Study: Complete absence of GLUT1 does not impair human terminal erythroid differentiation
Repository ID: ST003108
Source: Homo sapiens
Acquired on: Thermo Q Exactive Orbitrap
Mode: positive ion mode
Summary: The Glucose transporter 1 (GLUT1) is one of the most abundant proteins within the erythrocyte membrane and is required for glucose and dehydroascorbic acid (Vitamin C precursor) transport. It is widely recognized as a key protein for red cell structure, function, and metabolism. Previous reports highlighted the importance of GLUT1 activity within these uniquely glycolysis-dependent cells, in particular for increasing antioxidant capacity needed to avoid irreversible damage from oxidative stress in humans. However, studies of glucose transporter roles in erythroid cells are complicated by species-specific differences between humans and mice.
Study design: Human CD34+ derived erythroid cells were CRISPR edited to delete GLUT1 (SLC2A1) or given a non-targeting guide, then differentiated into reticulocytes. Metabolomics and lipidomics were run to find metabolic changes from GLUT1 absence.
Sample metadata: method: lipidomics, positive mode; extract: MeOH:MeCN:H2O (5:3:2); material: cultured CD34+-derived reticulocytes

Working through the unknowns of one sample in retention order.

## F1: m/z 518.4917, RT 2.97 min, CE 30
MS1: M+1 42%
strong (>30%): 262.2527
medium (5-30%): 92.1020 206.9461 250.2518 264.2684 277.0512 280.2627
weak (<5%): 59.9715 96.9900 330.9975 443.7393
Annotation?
Ion formula probably C34H64NO2+. This scan alone may not settle the call. Estimated probability 0.89.
Peak assignments: 262.2527: C18H32N+; 264.2684: C18H34N+

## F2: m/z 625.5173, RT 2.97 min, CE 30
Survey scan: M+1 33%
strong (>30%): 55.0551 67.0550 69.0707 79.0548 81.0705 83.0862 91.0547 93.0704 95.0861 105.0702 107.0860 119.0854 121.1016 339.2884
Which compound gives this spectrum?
Ion C41H69O4+, likely [M+H-H2O]+ of C41H70O5; structure open. Likely class: Glycerolipids. Estimated probability 0.89.
Peak assignments: 55.0551: C4H7+; 67.0550: C5H7+; 69.0707: C5H9+; 79.0548: C6H7+; 81.0705: C6H9+; 83.0862: C6H11+; 91.0547: C7H7+; 93.0704: C7H9+; 95.0861: C7H11+; 105.0702: C8H9+; 107.0860: C8H11+; 119.0854: C9H11+; 121.1016: C9H13+

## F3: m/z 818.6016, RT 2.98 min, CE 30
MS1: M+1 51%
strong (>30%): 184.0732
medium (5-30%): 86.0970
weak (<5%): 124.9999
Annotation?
Ion C48H85NO7P+, likely [M+H]+ of C48H84NO7P; structure open. Likely class: Glycerophospholipids. Estimated probability 0.90.
Peak assignments: 86.0970: C5H12N+; 184.0732: C5H15NO4P+

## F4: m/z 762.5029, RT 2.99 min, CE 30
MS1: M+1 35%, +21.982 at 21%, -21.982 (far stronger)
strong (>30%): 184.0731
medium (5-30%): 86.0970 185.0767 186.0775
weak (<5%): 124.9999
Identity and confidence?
Ion formula probably C41H74NNaO8P+. Likely class: Glycerophospholipids. Estimated probability 0.78.
Peak assignments: 86.0970: C5H12N+

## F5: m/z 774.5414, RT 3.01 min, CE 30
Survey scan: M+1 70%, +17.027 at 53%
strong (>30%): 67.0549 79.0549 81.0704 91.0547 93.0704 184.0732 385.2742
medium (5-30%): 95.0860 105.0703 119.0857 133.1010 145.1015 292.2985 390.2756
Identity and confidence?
Ion formula probably C45H77NO7P+. Likely class: Glycerophospholipids. Estimated probability 0.80.
Peak assignments: 67.0549: C5H7+; 79.0549: C6H7+; 81.0704: C6H9+; 91.0547: C7H7+; 93.0704: C7H9+; 95.0860: C7H11+; 105.0703: C8H9+; 119.0857: C9H11+; 133.1010: C10H13+; 145.1015: C11H13+; 184.0732: C5H15NO4P+

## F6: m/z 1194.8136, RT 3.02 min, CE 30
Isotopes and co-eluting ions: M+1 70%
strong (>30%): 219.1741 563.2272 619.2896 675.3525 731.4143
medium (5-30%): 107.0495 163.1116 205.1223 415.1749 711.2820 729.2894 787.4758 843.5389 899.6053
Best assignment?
Ion formula probably C73H112NO12+.

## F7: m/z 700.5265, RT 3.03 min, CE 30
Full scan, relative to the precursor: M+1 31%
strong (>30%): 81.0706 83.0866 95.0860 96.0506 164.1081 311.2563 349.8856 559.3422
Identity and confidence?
Ion formula probably C39H75NO7P+. Likely class: Glycerophospholipids. Estimated probability 0.80.
Peak assignments: 81.0706: C6H9+; 83.0866: C6H11+; 95.0860: C7H11+; 164.1081: C10H14NO+

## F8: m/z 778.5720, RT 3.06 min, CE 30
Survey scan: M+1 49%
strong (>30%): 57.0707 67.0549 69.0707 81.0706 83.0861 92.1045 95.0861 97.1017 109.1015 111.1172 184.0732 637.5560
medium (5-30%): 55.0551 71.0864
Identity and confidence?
Ion formula probably C45H81NO7P+. This scan alone may not settle the call. Estimated probability 0.84.
Peak assignments: 55.0551: C4H7+; 57.0707: C4H9+; 67.0549: C5H7+; 69.0707: C5H9+; 71.0864: C5H11+; 81.0706: C6H9+; 83.0861: C6H11+; 95.0861: C7H11+; 97.1017: C7H13+; 109.1015: C8H13+; 111.1172: C8H15+; 184.0732: C5H15NO4P+

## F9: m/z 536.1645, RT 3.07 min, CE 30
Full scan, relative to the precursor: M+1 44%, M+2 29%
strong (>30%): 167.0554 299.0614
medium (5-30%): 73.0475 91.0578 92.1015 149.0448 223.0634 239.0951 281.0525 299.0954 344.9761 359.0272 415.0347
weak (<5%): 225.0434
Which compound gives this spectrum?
Reads as siloxane background ion. Estimated probability 0.95.

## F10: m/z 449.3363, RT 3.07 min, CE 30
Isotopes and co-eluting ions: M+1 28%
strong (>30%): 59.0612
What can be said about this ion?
Ion formula probably C26H45N2O4+. This scan alone may not settle the call. Estimated probability 0.70.
Peak assignments: 59.0612: C2H7N2+

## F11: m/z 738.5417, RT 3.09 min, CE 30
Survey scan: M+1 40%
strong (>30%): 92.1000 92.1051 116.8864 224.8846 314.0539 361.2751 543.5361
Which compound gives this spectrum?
Ion formula probably C42H77NO7P+. Much of the strong signal is not assigned to this ion.

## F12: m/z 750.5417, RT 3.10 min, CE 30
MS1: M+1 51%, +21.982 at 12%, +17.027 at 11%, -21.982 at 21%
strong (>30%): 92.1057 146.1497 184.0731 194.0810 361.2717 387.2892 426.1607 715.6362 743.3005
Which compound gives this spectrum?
Ion formula C41H78NNaO7P+; adduct and structure open. Another ion of the same compound would help confirm this. Much of the strong signal is not assigned to this ion.

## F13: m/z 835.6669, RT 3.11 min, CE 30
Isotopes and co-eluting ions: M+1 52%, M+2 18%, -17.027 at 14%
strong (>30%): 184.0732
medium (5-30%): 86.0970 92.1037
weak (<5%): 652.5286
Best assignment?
Ion C49H92N2O6P+, likely [M+H]+ of C49H91N2O6P; structure open. Estimated probability 0.87.
Peak assignments: 86.0970: C5H12N+; 184.0732: C5H15NO4P+

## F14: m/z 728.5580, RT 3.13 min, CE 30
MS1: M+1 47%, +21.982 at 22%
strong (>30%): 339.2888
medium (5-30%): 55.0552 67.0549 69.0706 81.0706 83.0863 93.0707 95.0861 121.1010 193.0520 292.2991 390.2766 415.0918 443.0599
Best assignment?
Ion formula C41H79NO7P+; adduct and structure open. Likely class: Glycerophospholipids. Estimated probability 1.00.
Peak assignments: 55.0552: C4H7+; 67.0549: C5H7+; 69.0706: C5H9+; 81.0706: C6H9+; 83.0863: C6H11+; 93.0707: C7H9+; 95.0861: C7H11+; 121.1010: C9H13+; 390.2766: C20H41NO4P+

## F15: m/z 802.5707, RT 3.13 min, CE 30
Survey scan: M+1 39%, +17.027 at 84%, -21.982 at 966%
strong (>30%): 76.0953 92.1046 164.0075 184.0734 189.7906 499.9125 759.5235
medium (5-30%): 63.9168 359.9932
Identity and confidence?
Ion formula probably C45H82NNaO7P+. Another ion of the same compound would help confirm this. Much of the strong signal is not assigned to this ion.

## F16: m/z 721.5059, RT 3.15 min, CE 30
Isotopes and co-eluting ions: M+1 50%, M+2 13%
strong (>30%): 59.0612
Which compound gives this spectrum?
Ion formula probably C44H70N2O4P+. Another ion of the same compound would help confirm this. Estimated probability 0.64.
Peak assignments: 59.0612: C2H7N2+

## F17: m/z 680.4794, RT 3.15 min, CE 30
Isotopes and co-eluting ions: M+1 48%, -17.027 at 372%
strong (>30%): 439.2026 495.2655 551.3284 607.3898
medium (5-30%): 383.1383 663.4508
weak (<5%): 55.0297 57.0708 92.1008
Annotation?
[M+NH4]+ of C42H63O4P, probably Tris(2,4-di-tert-butylphenyl)phosphate, CC(C)(C)c1ccc(OP(=O)(Oc2ccc(C(C)(C)C)cc2C(C)(C)C)Oc2ccc(C(C)(C)C)cc2C(C)(C)C)c(C(C)(C)C)c1. Likely class: Organic phosphoric acids and derivatives. Estimated probability 0.83.
Peak assignments: 57.0708: C4H9+ from *C(C)(C)C; 495.2655: C30H40O4P+; 551.3284: C34H48O4P+
Candidates for C42H63O4P [M+NH4]+, with the chance of each: 0.83 Tris(2,4-di-tert-butylphenyl)phosphate, CC(C)(C)c1ccc(OP(=O)(Oc2ccc(C(C)(C)C)cc2C(C)(C)C)Oc2ccc(C(C)(C)C)cc2C(C)(C)C)c(C(C)(C)C)c1; 0.17 none of these

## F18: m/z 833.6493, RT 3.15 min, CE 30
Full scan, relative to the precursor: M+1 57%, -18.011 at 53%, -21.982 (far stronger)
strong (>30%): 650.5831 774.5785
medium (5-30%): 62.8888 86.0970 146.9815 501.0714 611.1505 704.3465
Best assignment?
Ion formula C47H91N2NaO6P+; adduct and structure open.

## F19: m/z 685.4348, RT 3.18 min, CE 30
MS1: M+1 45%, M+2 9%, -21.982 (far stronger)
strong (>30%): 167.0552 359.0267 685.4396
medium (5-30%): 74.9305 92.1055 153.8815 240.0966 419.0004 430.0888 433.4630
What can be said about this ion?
Reads as siloxane background ion. This scan alone may not settle the call. Estimated probability 0.93.

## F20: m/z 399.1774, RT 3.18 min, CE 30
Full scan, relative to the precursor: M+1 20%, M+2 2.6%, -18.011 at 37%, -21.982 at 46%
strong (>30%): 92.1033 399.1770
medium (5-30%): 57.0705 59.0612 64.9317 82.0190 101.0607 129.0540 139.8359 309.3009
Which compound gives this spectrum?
Ion formula C21H28NaO6+; adduct and structure open. Another ion of the same compound would help confirm this.

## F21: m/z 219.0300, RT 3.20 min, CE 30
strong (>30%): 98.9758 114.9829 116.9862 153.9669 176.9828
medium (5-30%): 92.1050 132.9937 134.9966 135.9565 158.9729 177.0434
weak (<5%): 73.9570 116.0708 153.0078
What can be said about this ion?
Reads as inorganic or metal-containing ion. Estimated probability 0.80. The spectrum may be mixed.

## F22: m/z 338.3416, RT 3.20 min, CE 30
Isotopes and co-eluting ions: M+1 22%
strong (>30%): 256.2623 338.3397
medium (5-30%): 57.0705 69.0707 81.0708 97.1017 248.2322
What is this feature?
Formula: undetermined. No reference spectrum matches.

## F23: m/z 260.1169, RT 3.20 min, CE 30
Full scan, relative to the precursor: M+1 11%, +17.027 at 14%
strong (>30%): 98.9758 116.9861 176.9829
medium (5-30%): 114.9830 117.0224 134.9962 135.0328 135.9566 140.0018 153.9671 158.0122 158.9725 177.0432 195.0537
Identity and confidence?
Reads as calcium adduct ion (CaC10H22NO4+). Estimated probability 0.93.

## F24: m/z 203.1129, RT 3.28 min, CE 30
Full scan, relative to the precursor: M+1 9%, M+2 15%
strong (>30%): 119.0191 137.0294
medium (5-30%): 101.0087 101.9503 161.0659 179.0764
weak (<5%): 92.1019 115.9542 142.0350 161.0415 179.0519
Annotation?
Reads as magnesium adduct ion (MgC8H19O4+). Estimated probability 0.80.

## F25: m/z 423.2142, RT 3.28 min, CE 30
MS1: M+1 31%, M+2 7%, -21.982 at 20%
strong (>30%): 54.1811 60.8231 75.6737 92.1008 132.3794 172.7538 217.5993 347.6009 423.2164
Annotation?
Ion formula C24H32NaO5+; adduct and structure open. Another ion of the same compound would help confirm this. Much of the strong signal is not assigned to this ion.

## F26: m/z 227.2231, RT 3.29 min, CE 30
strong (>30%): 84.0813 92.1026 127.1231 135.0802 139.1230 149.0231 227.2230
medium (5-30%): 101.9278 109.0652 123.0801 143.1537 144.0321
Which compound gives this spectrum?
Ion formula probably C12H27N4+. The spectrum may be mixed.

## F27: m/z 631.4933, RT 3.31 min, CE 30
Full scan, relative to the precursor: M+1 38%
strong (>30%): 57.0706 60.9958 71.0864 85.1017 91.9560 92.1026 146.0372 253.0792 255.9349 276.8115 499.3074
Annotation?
[M+H]+ of C39H66O6; a weak lead is tris(8-methylnonyl) benzene-1,2,4-tricarboxylate, CC(C)CCCCCCCOC(=O)c1ccc(C(=O)OCCCCCCCC(C)C)c(C(=O)OCCCCCCCC(C)C)c1 or something close to it. Much of the strong signal is not assigned to this ion.

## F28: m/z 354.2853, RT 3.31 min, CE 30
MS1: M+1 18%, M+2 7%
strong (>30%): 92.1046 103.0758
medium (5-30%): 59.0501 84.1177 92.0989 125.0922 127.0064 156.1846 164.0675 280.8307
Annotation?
Ion formula C17H40NO6+; adduct and structure open. This scan alone may not settle the call. Much of the strong signal is not assigned to this ion.

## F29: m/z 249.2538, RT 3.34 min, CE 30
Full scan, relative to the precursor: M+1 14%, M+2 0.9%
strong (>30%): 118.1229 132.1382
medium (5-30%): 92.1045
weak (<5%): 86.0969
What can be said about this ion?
Formula: undetermined. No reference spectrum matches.
